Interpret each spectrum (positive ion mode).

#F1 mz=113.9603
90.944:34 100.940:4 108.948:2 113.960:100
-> Likely inorganic or metal-containing ion. Confidence 0.80. RT = 14.8 min

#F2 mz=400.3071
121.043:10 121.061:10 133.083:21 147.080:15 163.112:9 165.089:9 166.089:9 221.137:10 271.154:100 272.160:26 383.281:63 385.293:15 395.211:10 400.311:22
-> Tentative composition C22H42NO5+. Confidence 0.86. RT = 14.6 min.
Fragment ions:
- 147.080 C10H11O+
- 163.112 C11H15O+
- 271.154 C14H23O5+
- 383.281 C22H39O5+ (NH3 lost)

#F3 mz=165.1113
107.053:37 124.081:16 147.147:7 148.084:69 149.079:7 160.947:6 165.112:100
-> Tentative composition C6H14N4Na+. A better scan would help confirm this. Confidence 0.69. RT = 14.6 min.
Fragment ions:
- 148.084 C6H11N3Na+ (NH3 lost)
- 149.079 C5H10N4Na+ (CH4 lost)
- 165.112 C6H14N4Na+ (precursor)

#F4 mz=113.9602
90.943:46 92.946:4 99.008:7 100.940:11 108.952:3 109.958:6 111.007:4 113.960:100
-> Likely inorganic or metal-containing ion. Confidence 0.80. RT = 14.7 min

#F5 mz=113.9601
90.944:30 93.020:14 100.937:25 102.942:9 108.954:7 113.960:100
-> Likely inorganic or metal-containing ion. A better scan would help confirm this. Confidence 0.75. RT = 14.8 min

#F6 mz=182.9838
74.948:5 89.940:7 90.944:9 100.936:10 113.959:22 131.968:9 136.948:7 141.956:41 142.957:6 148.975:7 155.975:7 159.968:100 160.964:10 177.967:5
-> Likely inorganic or metal-containing ion. Confidence 0.80. RT = 14.8 min

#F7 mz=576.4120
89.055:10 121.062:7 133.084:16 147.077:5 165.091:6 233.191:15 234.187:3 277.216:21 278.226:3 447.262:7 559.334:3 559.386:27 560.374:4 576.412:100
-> Likely Anapoe-X-114, CC(C)(C)CC(C)(C)c1ccc(OCCOCCOCCOCCOCCOCCOCCOCCO)cc1 (C30H54O9, [M+NH4]+). Likely class: Benzene and substituted derivatives. A better scan would help confirm this. Confidence 0.70. RT = 14.6 min.
Candidates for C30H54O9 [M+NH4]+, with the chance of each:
- Anapoe-X-114, CC(C)(C)CC(C)(C)c1ccc(OCCOCCOCCOCCOCCOCCOCCOCCO)cc1, p=0.70
- CCCCCCCCc1ccc(OCCOCCOCCOCCOCCOCCOCCOCCO)cc1, p=0.03
- something else, p=0.27
Fragment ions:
- 277.216 C18H29O2+
- 559.386 C30H55O9+ (NH3 lost)
- 560.374 C29H54NO9+ (CH4 lost)
- 576.412 C30H58NO9+ (precursor)

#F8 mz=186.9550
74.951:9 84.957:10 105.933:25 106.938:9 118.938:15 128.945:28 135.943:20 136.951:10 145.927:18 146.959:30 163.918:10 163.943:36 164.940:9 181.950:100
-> Likely inorganic or metal-containing ion. Confidence 0.80. RT = 14.8 min

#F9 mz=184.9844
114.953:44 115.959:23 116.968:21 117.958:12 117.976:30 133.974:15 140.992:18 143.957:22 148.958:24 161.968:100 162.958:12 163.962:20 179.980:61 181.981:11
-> Likely inorganic or metal-containing ion. A better scan would help confirm this. Confidence 0.78. RT = 14.7 min

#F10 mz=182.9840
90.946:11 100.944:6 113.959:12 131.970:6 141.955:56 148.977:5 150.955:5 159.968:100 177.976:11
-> Likely inorganic or metal-containing ion. Confidence 0.80. RT = 14.9 min

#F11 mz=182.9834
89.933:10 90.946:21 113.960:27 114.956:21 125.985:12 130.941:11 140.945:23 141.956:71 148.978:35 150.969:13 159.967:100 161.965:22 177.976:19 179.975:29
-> Likely inorganic or metal-containing ion. A better scan would help confirm this. Confidence 0.78. RT = 14.8 min

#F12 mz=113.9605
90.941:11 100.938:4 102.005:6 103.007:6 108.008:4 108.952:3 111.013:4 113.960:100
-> Likely inorganic or metal-containing ion. A better scan would help confirm this. Confidence 0.69. RT = 14.8 min

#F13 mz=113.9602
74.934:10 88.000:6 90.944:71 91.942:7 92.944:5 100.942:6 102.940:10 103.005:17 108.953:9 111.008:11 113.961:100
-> Likely inorganic or metal-containing ion. A better scan would help confirm this. Confidence 0.75. RT = 14.7 min

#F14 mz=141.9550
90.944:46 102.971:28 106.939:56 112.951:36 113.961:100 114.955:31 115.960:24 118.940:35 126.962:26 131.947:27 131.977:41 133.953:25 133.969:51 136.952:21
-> Likely inorganic or metal-containing ion. A better scan would help confirm this. Confidence 0.78. RT = 14.7 min

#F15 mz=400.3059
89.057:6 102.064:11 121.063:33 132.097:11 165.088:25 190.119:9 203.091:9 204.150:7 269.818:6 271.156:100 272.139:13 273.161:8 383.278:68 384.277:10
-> Ion formula C22H42NO5+; adduct and structure open. A better scan would help confirm this. RT = 14.6 min

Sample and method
Source: Citrus sinensis
Acquired on: maXis 4G
Sample: extract: ethanol (100%); material: leaf
Project: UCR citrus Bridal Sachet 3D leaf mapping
